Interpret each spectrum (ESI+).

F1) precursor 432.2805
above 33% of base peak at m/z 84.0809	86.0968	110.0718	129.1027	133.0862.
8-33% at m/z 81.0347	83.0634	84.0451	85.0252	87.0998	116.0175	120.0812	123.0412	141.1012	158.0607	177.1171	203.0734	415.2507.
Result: Neutral losses: NH3 to 415.2507. Fragments with one fitting formula: 120.0812 C8H10N+, 86.0968 C5H12N+, 84.0809 C5H10N+, 84.0451 C4H6NO+. Commonly read as 120.0812 (phenylalanine immonium), 84.0809 (lysine or pipecolate immonium), 84.0451 (glutamate or glutamine fragment), though other structures fit. Elutes at 2.4 min.

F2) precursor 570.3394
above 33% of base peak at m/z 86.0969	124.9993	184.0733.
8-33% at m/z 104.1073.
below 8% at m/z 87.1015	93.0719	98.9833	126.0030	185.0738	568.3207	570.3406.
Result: Fragments with one fitting formula: 104.1073 C5H14NO+, 86.0969 C5H12N+. Commonly read as 104.1073 (choline), though other structures fit. Elutes at 2.7 min.

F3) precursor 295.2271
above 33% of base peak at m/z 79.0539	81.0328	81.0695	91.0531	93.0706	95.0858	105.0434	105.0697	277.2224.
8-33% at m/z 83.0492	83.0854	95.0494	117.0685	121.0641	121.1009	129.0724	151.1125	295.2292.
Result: Ion formula probably C18H31O3+. Elutes at 2.8 min.
Peaks: m/z 79.0539 C6H7+ | m/z 81.0328 C5H5O+ | m/z 81.0695 C6H9+ | m/z 83.0492 C5H7O+ | m/z 83.0854 C6H11+ | m/z 91.0531 C7H7+ | m/z 93.0706 C7H9+ | m/z 95.0494 C6H7O+ | m/z 95.0858 C7H11+ | m/z 105.0697 C8H9+ | m/z 117.0685 C9H9+ | m/z 121.0641 C8H9O+ | m/z 121.1009 C9H13+ | m/z 151.1125 C10H15O+ | m/z 295.2292 C18H31O3+ precursor

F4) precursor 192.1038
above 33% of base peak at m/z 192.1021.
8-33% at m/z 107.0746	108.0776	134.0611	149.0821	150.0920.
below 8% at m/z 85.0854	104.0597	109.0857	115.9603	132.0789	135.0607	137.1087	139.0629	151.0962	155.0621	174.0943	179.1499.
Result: Composition C11H14NO2+; not identified further. This scan alone may not settle the call. Elutes at 2.5 min.
Peaks: m/z 134.0611 C8H8NO+ | m/z 150.0920 C9H12NO+ | m/z 192.1021 C11H14NO2+ precursor

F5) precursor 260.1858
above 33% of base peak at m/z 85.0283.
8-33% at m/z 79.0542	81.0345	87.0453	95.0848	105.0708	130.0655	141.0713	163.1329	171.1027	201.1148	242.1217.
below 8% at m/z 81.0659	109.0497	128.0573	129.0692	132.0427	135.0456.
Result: Ion formula probably C13H26NO4+. Elutes at 2.5 min.
Peaks: m/z 79.0542 C6H7+ | m/z 81.0345 C5H5O+ | m/z 85.0283 C4H5O2+ | m/z 87.0453 C4H7O2+ | m/z 95.0848 C7H11+ | m/z 105.0708 C8H9+ | m/z 109.0497 C3H9O4+ | m/z 129.0692 C10H9+ | m/z 130.0655 C9H8N+ | m/z 135.0456 C8H7O2+ | m/z 141.0713 C11H9+ | m/z 163.1329 C8H19O3+ | m/z 171.1027 C9H15O3+

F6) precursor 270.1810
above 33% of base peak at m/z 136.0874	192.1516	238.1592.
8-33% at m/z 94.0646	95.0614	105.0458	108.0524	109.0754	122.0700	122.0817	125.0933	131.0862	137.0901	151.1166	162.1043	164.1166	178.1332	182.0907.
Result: C13H24N3O3+; most likely C13H23N3O3 as [M+H]+. No structure assigned. This scan alone may not settle the call. Elutes at 2.5 min.
Peaks: m/z 94.0646 C6H8N+ | m/z 95.0614 C5H7N2+ | m/z 105.0458 C6H5N2+ | m/z 109.0754 C6H9N2+ | m/z 122.0700 C6H8N3+ | m/z 122.0817 C4H12NO3+ | m/z 131.0862 C10H11+ | m/z 136.0874 C7H10N3+ | m/z 164.1166 C9H14N3+ | m/z 178.1332 C10H16N3+ | m/z 182.0907 C8H12N3O2+

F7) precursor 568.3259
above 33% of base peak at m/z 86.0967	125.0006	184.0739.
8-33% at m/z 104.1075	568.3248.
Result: A weak lead: PC 18:1;O2, C26H50NO10P, [M+H]+. Elutes at 2.6 min.
Peaks: m/z 86.0967 C5H12N+ | m/z 104.1075 C5H14NO+ | m/z 125.0006 C2H6O4P+ | m/z 568.3248 C26H51NO10P+ precursor

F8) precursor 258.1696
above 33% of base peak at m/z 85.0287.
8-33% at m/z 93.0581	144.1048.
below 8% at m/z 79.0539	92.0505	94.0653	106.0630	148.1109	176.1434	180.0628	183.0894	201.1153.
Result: C13H24NO4+; most likely C13H23NO4 as [M+H]+. No structure assigned. Elutes at 2.5 min.
Peaks: m/z 79.0539 C6H7+ | m/z 85.0287 C4H5O2+ | m/z 92.0505 C6H6N+ | m/z 94.0653 C6H8N+ | m/z 148.1109 C10H14N+ | m/z 176.1434 C12H18N+

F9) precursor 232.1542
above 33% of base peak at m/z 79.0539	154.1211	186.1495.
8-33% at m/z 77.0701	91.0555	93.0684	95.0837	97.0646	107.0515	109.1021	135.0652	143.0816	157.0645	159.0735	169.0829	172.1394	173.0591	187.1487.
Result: Ion formula probably C11H22NO4+. Elutes at 2.4 min.
Peaks: m/z 79.0539 C6H7+ | m/z 91.0555 C7H7+ | m/z 93.0684 C7H9+ | m/z 97.0646 C6H9O+ | m/z 109.1021 C8H13+ | m/z 135.0652 C5H11O4+ | m/z 154.1211 C9H16NO+ | m/z 186.1495 C10H20NO2+

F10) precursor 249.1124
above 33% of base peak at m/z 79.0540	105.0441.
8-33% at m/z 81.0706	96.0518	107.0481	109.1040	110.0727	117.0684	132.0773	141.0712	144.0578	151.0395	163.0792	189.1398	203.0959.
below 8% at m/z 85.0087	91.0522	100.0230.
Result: Ion formula probably C14H17O4+. Elutes at 2.5 min.
Peaks: m/z 79.0540 C6H7+ | m/z 81.0706 C6H9+ | m/z 107.0481 C7H7O+ | m/z 117.0684 C9H9+ | m/z 141.0712 C11H9+ | m/z 151.0395 C8H7O3+

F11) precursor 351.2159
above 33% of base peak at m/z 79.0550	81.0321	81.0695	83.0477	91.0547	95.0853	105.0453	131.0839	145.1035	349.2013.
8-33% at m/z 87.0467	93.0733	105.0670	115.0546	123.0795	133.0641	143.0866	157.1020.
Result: C20H31O5+; most likely C20H30O5 as [M+H]+. No structure assigned. Elutes at 2.8 min.
Peaks: m/z 79.0550 C6H7+ | m/z 81.0321 C5H5O+ | m/z 81.0695 C6H9+ | m/z 83.0477 C5H7O+ | m/z 91.0547 C7H7+ | m/z 95.0853 C7H11+ | m/z 115.0546 C9H7+ | m/z 123.0795 C8H11O+ | m/z 133.0641 C9H9O+ | m/z 143.0866 C11H11+ | m/z 157.1020 C12H13+

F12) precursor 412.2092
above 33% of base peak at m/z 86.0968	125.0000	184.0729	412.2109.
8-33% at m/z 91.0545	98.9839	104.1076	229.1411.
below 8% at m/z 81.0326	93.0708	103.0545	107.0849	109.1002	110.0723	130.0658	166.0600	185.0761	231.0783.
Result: A weak lead: LPC 9:1;O, C17H34NO8P, [M+H]+. Elutes at 2.5 min.
Peaks: m/z 81.0326 C5H5O+ | m/z 86.0968 C5H12N+ | m/z 91.0545 C7H7+ | m/z 93.0708 C7H9+ | m/z 98.9839 H4O4P+ | m/z 103.0545 C8H7+ | m/z 104.1076 C5H14NO+ | m/z 107.0849 C8H11+ | m/z 109.1002 C8H13+ | m/z 125.0000 C2H6O4P+ | m/z 130.0658 C9H8N+ | m/z 184.0729 C5H15NO4P+ | m/z 229.1411 C12H21O4+ | m/z 412.2109 C17H35NO8P+ precursor

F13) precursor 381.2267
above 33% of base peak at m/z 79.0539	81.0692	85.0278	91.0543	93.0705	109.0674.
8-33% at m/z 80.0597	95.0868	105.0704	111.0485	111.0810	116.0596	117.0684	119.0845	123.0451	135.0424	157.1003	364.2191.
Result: Ion formula probably C21H33O6+. Elutes at 2.8 min.
Peaks: m/z 79.0539 C6H7+ | m/z 81.0692 C6H9+ | m/z 85.0278 C4H5O2+ | m/z 91.0543 C7H7+ | m/z 93.0705 C7H9+ | m/z 95.0868 C7H11+ | m/z 105.0704 C8H9+ | m/z 111.0810 C7H11O+ | m/z 117.0684 C9H9+ | m/z 119.0845 C9H11+ | m/z 123.0451 C7H7O2+ | m/z 135.0424 C8H7O2+ | m/z 157.1003 C12H13+

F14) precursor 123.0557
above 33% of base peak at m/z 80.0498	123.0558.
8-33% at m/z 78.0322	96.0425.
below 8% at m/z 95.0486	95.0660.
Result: [M+H]+ of C6H6N2O, probably Nicotinamide, NC(=O)c1cccnc1. Likely class: Pyridines and derivatives. Elutes at 2.5 min.
Structure candidates for C6H6N2O [M+H]+, most likely first: Nicotinamide, NC(=O)c1cccnc1 (0.89) | not listed (0.11)
Peaks: m/z 78.0322 C5H4N+ | m/z 80.0498 C5H6N+ | m/z 123.0558 C6H7N2O+ precursor

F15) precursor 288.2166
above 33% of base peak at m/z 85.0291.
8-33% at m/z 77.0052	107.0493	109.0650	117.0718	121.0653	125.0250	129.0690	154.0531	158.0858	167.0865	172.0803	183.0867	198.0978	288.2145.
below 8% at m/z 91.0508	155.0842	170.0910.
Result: Ion formula probably C15H30NO4+. Likely class: Fatty Acyls. Elutes at 2.6 min.
Peaks: m/z 85.0291 C4H5O2+ | m/z 107.0493 C7H7O+ | m/z 109.0650 C7H9O+ | m/z 121.0653 C8H9O+ | m/z 125.0250 C6H5O3+ | m/z 129.0690 C10H9+ | m/z 155.0842 C12H11+ | m/z 288.2145 C15H30NO4+ precursor

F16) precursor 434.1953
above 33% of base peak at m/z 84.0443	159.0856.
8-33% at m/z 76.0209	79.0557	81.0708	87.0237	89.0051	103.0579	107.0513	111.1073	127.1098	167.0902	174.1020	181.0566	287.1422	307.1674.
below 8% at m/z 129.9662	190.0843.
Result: C18H32N3O7S+; most likely C18H31N3O7S as [M+H]+. No structure assigned. Likely class: Carboxylic acids and derivatives. This scan alone may not settle the call. Elutes at 2.6 min.
Structure candidates for C18H31N3O7S [M+H]+, most likely first: CCCCCC(=O)CCSCC(NC(=O)CCC(N)C(=O)O)C(=O)NCC(=O)O (in silico) (0.13) | CCCCCC(CC=O)SCC(NC(=O)CCC(N)C(=O)O)C(=O)NCC(=O)O (0.10) | not listed (0.77)
Peaks: m/z 76.0209 C2H6NS+ | m/z 79.0557 C6H7+ | m/z 81.0708 C6H9+ | m/z 84.0443 C4H6NO+ | m/z 89.0051 C3H5OS+ | m/z 103.0579 C5H11S+ | m/z 174.1020 C10H12N3+

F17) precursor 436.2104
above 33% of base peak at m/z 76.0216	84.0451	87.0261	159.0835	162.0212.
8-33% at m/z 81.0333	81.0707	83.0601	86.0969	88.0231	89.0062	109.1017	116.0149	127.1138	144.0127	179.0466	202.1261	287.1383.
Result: C18H34N3O7S+; most likely C18H33N3O7S as [M+H]+. No structure assigned. Likely class: Carboxylic acids and derivatives. Elutes at 2.5 min.
Structure candidates for C18H33N3O7S [M+H]+, most likely first: NC(CCC(=O)NC(CSCCCCCCCCO)C(=O)NCC(=O)O)C(=O)O (in silico) (0.07) | CCCCCC(O)CCSCC(NC(=O)CCC(N)C(=O)O)C(=O)NCC(=O)O (in silico) (0.03) | not listed (0.90)
Peaks: m/z 76.0216 C2H6NS+ | m/z 81.0333 C5H5O+ | m/z 81.0707 C6H9+ | m/z 83.0601 C4H7N2+ | m/z 84.0451 C4H6NO+ | m/z 86.0969 C5H12N+ | m/z 87.0261 C4H7S+ | m/z 88.0231 C3H6NS+ | m/z 89.0062 C3H5OS+ | m/z 109.1017 C8H13+ | m/z 159.0835 C8H15OS+ | m/z 162.0212 C5H8NO3S+ | m/z 179.0466 C8H7N2O3+ | m/z 202.1261 C10H20NOS+ | m/z 287.1383 C16H19N2O3+

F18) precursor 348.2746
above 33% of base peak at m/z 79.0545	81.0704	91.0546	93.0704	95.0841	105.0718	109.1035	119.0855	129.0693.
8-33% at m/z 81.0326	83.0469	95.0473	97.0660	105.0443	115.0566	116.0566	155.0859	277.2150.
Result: Composition C18H38NO5+; not identified further. This scan alone may not settle the call. Elutes at 2.8 min.
Peaks: m/z 79.0545 C6H7+ | m/z 81.0326 C5H5O+ | m/z 81.0704 C6H9+ | m/z 91.0546 C7H7+ | m/z 93.0704 C7H9+ | m/z 95.0841 C7H11+ | m/z 97.0660 C6H9O+ | m/z 119.0855 C9H11+ | m/z 129.0693 C10H9+ | m/z 155.0859 C12H11+ | m/z 277.2150 C18H29O2+

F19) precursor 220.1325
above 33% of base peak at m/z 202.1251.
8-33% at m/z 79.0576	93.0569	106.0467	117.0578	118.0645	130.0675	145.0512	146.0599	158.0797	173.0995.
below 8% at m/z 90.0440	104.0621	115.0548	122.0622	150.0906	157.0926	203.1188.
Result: Ion formula probably C13H18NO2+. Elutes at 2.8 min.

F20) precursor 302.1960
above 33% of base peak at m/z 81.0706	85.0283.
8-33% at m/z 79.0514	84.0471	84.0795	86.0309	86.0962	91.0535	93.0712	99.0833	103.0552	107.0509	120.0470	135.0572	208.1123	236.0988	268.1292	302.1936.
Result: Ion formula probably C15H28NO5+. Elutes at 2.5 min.
Peaks: m/z 81.0706 C6H9+ | m/z 84.0795 C5H10N+ | m/z 85.0283 C4H5O2+ | m/z 86.0962 C5H12N+ | m/z 91.0535 C7H7+ | m/z 93.0712 C7H9+ | m/z 103.0552 C8H7+ | m/z 107.0509 C7H7O+ | m/z 302.1936 C15H28NO5+ precursor

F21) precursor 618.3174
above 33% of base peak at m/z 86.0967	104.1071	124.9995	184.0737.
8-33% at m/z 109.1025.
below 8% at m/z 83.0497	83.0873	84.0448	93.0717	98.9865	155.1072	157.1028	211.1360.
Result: Fragments with one fitting formula: 109.1025 C8H13+, 104.1071 C5H14NO+, 86.0967 C5H12N+, 83.0873 C6H11+. Commonly read as 104.1071 (choline), though other structures fit. Elutes at 2.7 min.

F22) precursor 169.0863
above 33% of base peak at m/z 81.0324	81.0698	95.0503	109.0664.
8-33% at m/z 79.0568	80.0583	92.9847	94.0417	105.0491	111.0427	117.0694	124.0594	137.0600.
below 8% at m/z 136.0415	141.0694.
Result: C9H13O3+; most likely C9H12O3 as [M+H]+. No structure assigned. Elutes at 2.5 min.
Peaks: m/z 81.0324 C5H5O+ | m/z 81.0698 C6H9+ | m/z 95.0503 C6H7O+ | m/z 109.0664 C7H9O+ | m/z 111.0427 C6H7O2+ | m/z 137.0600 C8H9O2+

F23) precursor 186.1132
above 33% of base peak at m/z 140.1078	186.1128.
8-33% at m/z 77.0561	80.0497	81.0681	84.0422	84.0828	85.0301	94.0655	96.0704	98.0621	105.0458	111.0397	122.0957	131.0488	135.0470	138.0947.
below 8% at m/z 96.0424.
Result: C9H16NO3+; most likely C9H15NO3 as [M+H]+. No structure assigned. Likely class: Carboxylic acids and derivatives. Elutes at 2.5 min.
Peaks: m/z 80.0497 C5H6N+ | m/z 85.0301 C4H5O2+ | m/z 94.0655 C6H8N+ | m/z 122.0957 C8H12N+ | m/z 140.1078 C8H14NO+ | m/z 186.1128 C9H16NO3+ precursor

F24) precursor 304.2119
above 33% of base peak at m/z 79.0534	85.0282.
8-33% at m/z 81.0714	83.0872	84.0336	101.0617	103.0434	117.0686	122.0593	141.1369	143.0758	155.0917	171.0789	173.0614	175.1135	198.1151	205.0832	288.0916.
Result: C15H30NO5+; most likely C15H29NO5 as [M+H]+. No structure assigned. This scan alone may not settle the call. Elutes at 2.5 min.
Peaks: m/z 79.0534 C6H7+ | m/z 81.0714 C6H9+ | m/z 83.0872 C6H11+ | m/z 85.0282 C4H5O2+ | m/z 117.0686 C9H9+ | m/z 122.0593 C7H8NO+ | m/z 175.1135 C12H15O+

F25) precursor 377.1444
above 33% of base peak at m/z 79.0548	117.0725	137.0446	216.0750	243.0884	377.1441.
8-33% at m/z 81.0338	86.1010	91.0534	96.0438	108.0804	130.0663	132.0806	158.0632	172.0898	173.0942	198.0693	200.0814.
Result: [M+H]+ of C17H20N4O6; best candidate, uncertain: Riboflavin, Cc1cc2nc3c(=O)[nH]c(=O)nc-3n(CC(O)C(O)C(O)CO)c2cc1C. Likely class: Pteridines and derivatives. Elutes at 2.5 min.
Structure candidates for C17H20N4O6 [M+H]+, most likely first: Riboflavin, Cc1cc2nc3c(=O)[nH]c(=O)nc-3n(CC(O)C(O)C(O)CO)c2cc1C (0.56) | Cc1ccc2c(nc3c(=O)[nH]c(=O)nc-3n2CC(O)C(O)C(O)CO)c1C (0.08) | not listed (0.36)
Peaks: m/z 79.0548 C6H7+ | m/z 81.0338 C5H5O+ | m/z 91.0534 C7H7+ | m/z 96.0438 C5H6NO+ | m/z 108.0804 C7H10N+ | m/z 130.0663 C9H8N+ | m/z 132.0806 C9H10N+ | m/z 200.0814 C11H10N3O+ | m/z 216.0750 C11H10N3O2+

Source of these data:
Organism: Mus musculus
Instrument: maXis
Sample: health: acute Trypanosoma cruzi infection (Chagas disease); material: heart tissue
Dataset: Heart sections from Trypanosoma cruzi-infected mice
